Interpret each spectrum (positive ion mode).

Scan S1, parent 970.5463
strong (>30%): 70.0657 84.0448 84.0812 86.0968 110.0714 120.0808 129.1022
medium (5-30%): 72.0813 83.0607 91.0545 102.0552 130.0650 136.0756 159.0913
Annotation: Fragments with one fitting formula: 86.0968 C5H12N+, 84.0812 C5H10N+, 70.0657 C4H8N+. Often a marker: 84.0812 (lysine or pipecolate immonium), 70.0657 (proline immonium); isomers are possible. tR 347 s.

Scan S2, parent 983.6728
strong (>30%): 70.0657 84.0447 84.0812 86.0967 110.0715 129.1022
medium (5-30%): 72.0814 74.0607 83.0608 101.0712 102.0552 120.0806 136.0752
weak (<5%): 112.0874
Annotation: Fragments with one fitting formula: 86.0967 C5H12N+, 84.0812 C5H10N+, 70.0657 C4H8N+. Often a marker: 86.0967 (leucine or isoleucine immonium), 84.0812 (lysine or pipecolate immonium), 70.0657 (proline immonium); isomers are possible. tR 372 s.

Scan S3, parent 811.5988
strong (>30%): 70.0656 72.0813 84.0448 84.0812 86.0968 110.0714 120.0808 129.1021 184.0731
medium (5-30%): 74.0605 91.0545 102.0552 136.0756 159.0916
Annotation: Fragments with one fitting formula: 86.0968 C5H12N+, 84.0812 C5H10N+, 70.0656 C4H8N+. Often a marker: 84.0812 (lysine or pipecolate immonium), 70.0656 (proline immonium); isomers are possible. tR 361 s.

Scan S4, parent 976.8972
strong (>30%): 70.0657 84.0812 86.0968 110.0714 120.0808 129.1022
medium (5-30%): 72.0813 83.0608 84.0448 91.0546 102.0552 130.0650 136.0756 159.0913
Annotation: Fragments with one fitting formula: 86.0968 C5H12N+, 84.0812 C5H10N+, 70.0657 C4H8N+. Often a marker: 86.0968 (leucine or isoleucine immonium), 84.0812 (lysine or pipecolate immonium), 70.0657 (proline immonium); isomers are possible. tR 149 s.

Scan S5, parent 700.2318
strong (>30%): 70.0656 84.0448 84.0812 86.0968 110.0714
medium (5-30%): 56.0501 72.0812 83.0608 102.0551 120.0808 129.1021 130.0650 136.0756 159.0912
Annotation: Fragments with one fitting formula: 86.0968 C5H12N+, 84.0812 C5H10N+, 70.0656 C4H8N+. Often a marker: 86.0968 (leucine or isoleucine immonium), 84.0812 (lysine or pipecolate immonium), 70.0656 (proline immonium); isomers are possible. tR 362 s.

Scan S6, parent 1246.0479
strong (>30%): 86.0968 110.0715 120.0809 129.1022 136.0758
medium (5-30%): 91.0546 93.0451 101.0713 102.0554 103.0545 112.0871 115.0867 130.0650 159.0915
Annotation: Fragments with one fitting formula: 120.0809 C8H10N+, 110.0715 C5H8N3+, 86.0968 C5H12N+. Often a marker: 120.0809 (phenylalanine immonium), 110.0715 (histidine immonium); isomers are possible. tR 355 s.

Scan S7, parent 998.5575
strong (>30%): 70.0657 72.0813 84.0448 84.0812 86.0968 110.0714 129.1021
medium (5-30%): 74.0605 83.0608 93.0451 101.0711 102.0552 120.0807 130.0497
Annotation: Fragments with one fitting formula: 110.0714 C5H8N3+, 84.0812 C5H10N+, 70.0657 C4H8N+. Often a marker: 110.0714 (histidine immonium), 84.0812 (lysine or pipecolate immonium), 70.0657 (proline immonium); isomers are possible. tR 370 s.

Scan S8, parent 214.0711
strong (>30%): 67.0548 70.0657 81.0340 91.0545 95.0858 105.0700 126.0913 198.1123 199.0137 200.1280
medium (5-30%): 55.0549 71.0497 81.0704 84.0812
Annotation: Fragments with one fitting formula: 81.0340 C5H5O+, 70.0657 C4H8N+, 67.0548 C5H7+. Often a marker: 70.0657 (proline immonium); isomers are possible. tR 9 s.

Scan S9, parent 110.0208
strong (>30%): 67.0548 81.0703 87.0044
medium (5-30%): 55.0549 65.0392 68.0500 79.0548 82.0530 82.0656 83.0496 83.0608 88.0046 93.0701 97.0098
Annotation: Fragments with one fitting formula: 65.0392 C5H5+. tR 138 s.

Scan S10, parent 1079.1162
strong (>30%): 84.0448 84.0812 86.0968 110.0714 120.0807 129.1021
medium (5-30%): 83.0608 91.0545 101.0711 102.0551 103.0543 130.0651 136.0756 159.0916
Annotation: Fragments with one fitting formula: 120.0807 C8H10N+, 86.0968 C5H12N+, 84.0812 C5H10N+. Often a marker: 120.0807 (phenylalanine immonium), 86.0968 (leucine or isoleucine immonium), 84.0812 (lysine or pipecolate immonium); isomers are possible. tR 362 s.

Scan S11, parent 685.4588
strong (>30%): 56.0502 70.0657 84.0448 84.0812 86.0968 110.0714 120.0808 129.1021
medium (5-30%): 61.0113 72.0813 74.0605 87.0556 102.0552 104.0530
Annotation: Fragments with one fitting formula: 86.0968 C5H12N+, 84.0812 C5H10N+, 70.0657 C4H8N+. Often a marker: 86.0968 (leucine or isoleucine immonium), 84.0812 (lysine or pipecolate immonium), 70.0657 (proline immonium); isomers are possible. tR 144 s.

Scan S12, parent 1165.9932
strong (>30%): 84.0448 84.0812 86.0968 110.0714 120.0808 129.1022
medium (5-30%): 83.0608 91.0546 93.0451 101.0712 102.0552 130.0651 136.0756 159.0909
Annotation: Fragments with one fitting formula: 110.0714 C5H8N3+, 86.0968 C5H12N+, 84.0812 C5H10N+. Often a marker: 110.0714 (histidine immonium), 84.0812 (lysine or pipecolate immonium); isomers are possible. tR 353 s.

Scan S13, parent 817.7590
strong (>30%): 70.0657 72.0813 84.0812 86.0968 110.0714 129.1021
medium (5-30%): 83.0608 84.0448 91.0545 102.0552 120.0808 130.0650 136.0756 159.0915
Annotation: Fragments with one fitting formula: 86.0968 C5H12N+, 84.0812 C5H10N+, 70.0657 C4H8N+. Often a marker: 86.0968 (leucine or isoleucine immonium), 84.0812 (lysine or pipecolate immonium), 70.0657 (proline immonium); isomers are possible. tR 148 s.

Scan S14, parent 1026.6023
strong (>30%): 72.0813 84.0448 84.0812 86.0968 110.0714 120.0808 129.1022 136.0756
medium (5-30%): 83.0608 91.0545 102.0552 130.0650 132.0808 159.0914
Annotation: Fragments with one fitting formula: 120.0808 C8H10N+, 86.0968 C5H12N+, 84.0812 C5H10N+. Often a marker: 120.0808 (phenylalanine immonium), 86.0968 (leucine or isoleucine immonium), 84.0812 (lysine or pipecolate immonium); isomers are possible. tR 149 s.

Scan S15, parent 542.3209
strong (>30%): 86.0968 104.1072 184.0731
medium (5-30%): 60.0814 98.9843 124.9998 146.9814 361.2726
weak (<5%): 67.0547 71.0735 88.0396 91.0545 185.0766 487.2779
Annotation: Fragments: 184.0731 C5H15NO4P+, 104.1072 C5H14NO+, 86.0968 C5H12N+. Likely the lipid LPC 20:5 (C28H48NO7P, [M+H]+). tR 197 s.

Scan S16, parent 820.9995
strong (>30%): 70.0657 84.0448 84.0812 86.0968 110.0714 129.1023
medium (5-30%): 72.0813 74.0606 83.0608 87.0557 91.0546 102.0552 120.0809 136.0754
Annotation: Fragments with one fitting formula: 86.0968 C5H12N+, 84.0812 C5H10N+, 70.0657 C4H8N+. Often a marker: 86.0968 (leucine or isoleucine immonium), 84.0812 (lysine or pipecolate immonium), 70.0657 (proline immonium); isomers are possible. tR 369 s.

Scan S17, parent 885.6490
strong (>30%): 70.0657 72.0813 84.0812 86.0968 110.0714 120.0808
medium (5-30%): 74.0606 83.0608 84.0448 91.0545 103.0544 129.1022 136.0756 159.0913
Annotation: Fragments with one fitting formula: 86.0968 C5H12N+, 84.0812 C5H10N+, 70.0657 C4H8N+. Often a marker: 86.0968 (leucine or isoleucine immonium), 84.0812 (lysine or pipecolate immonium), 70.0657 (proline immonium); isomers are possible. tR 152 s.

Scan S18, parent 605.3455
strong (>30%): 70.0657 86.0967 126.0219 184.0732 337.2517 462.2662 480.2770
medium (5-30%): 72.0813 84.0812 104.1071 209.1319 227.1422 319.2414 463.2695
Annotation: Fragments with one fitting formula: 104.1071 C5H14NO+, 86.0967 C5H12N+, 70.0657 C4H8N+. Often a marker: 104.1071 (choline), 70.0657 (proline immonium); isomers are possible. tR 154 s.

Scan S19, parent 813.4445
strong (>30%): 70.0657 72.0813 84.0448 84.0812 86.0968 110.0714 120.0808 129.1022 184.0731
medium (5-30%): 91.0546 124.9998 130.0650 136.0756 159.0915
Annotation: Fragments with one fitting formula: 86.0968 C5H12N+, 84.0812 C5H10N+, 70.0657 C4H8N+. Often a marker: 84.0812 (lysine or pipecolate immonium), 70.0657 (proline immonium); isomers are possible. tR 356 s.

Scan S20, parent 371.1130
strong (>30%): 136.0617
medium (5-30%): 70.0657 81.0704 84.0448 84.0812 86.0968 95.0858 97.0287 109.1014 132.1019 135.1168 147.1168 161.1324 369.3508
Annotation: Fragments with one fitting formula: 97.0287 C5H5O2+, 95.0858 C7H11+, 70.0657 C4H8N+. tR 23 s.

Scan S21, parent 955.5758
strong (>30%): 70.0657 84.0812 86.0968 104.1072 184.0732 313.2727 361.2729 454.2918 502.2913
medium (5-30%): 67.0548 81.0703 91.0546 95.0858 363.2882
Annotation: Tentative composition C46H89N2O14P2+. Another ion of the same compound would help confirm this. tR 177 s.

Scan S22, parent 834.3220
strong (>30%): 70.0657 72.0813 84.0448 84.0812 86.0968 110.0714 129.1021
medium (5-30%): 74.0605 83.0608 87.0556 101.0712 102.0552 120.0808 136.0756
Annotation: Fragments with one fitting formula: 86.0968 C5H12N+, 84.0812 C5H10N+, 70.0657 C4H8N+. Often a marker: 86.0968 (leucine or isoleucine immonium), 84.0812 (lysine or pipecolate immonium), 70.0657 (proline immonium); isomers are possible. tR 145 s.

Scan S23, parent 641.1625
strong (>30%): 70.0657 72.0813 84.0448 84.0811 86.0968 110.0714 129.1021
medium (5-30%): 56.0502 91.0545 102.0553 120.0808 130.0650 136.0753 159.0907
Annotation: Ranked ion formulas (unconfirmed): C18H33N4O21+, score 0.50. If right, neutral C18H32N4O21, [M+H]+. Under C18H33N4O21+: fragments: 86.0968 C5H12N+, 84.0811 C5H10N+, 70.0657 C4H8N+. tR 358 s.

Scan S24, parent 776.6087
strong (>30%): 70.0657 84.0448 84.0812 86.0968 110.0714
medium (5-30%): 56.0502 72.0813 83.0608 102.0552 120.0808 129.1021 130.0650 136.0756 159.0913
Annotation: Fragments with one fitting formula: 86.0968 C5H12N+, 84.0812 C5H10N+, 70.0657 C4H8N+. Often a marker: 86.0968 (leucine or isoleucine immonium), 84.0812 (lysine or pipecolate immonium), 70.0657 (proline immonium); isomers are possible. tR 148 s.

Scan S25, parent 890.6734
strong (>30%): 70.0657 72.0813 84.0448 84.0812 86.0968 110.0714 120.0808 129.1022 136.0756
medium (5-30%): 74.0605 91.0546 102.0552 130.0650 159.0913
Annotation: Fragments with one fitting formula: 86.0968 C5H12N+, 84.0812 C5H10N+, 70.0657 C4H8N+. Often a marker: 86.0968 (leucine or isoleucine immonium), 84.0812 (lysine or pipecolate immonium), 70.0657 (proline immonium); isomers are possible. tR 150 s.

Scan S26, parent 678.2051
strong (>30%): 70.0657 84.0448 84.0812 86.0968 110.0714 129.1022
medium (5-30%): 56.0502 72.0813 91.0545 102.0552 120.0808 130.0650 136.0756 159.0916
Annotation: Fragments with one fitting formula: 86.0968 C5H12N+, 84.0812 C5H10N+, 70.0657 C4H8N+. Often a marker: 84.0812 (lysine or pipecolate immonium), 70.0657 (proline immonium); isomers are possible. tR 355 s.

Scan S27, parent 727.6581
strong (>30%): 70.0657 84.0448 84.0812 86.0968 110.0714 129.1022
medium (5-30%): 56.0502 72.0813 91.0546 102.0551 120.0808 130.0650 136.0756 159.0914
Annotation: Fragments with one fitting formula: 86.0968 C5H12N+, 84.0812 C5H10N+, 70.0657 C4H8N+. Often a marker: 86.0968 (leucine or isoleucine immonium), 84.0812 (lysine or pipecolate immonium), 70.0657 (proline immonium); isomers are possible. Ranked ion formulas (unconfirmed): C43H87N2O6+, score 0.09. tR 355 s.

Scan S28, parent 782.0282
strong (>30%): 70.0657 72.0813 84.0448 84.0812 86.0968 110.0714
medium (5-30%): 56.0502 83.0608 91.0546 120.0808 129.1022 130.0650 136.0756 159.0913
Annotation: Fragments with one fitting formula: 86.0968 C5H12N+, 84.0812 C5H10N+, 70.0657 C4H8N+. Often a marker: 86.0968 (leucine or isoleucine immonium), 84.0812 (lysine or pipecolate immonium), 70.0657 (proline immonium); isomers are possible. tR 148 s.

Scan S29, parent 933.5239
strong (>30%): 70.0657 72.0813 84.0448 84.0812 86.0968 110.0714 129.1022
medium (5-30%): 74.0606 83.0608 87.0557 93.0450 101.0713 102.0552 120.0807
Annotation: Fragments with one fitting formula: 110.0714 C5H8N3+, 84.0812 C5H10N+, 70.0657 C4H8N+. Often a marker: 110.0714 (histidine immonium), 84.0812 (lysine or pipecolate immonium), 70.0657 (proline immonium); isomers are possible. tR 369 s.

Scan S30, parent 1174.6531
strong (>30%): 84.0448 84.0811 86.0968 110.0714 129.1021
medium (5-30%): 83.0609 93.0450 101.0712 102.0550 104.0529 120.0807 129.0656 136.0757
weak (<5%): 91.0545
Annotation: Fragments with one fitting formula: 110.0714 C5H8N3+, 86.0968 C5H12N+, 84.0811 C5H10N+. Often a marker: 110.0714 (histidine immonium), 86.0968 (leucine or isoleucine immonium), 84.0811 (lysine or pipecolate immonium); isomers are possible. tR 369 s.

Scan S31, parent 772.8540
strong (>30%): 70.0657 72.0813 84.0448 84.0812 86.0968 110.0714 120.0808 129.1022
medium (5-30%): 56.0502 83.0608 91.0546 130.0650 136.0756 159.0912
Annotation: Fragments with one fitting formula: 86.0968 C5H12N+, 84.0812 C5H10N+, 70.0657 C4H8N+. Often a marker: 86.0968 (leucine or isoleucine immonium), 84.0812 (lysine or pipecolate immonium), 70.0657 (proline immonium); isomers are possible. tR 150 s.

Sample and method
Sample origin: Mus musculus
Mass spectrometer: Q Exactive Plus
Treatment: infected, vehicle (water)
Method: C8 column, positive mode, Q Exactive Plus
Health: acute Chagas disease
Material: liver
Time: 17 days after infection
Strain: C3H/HeJ
Title: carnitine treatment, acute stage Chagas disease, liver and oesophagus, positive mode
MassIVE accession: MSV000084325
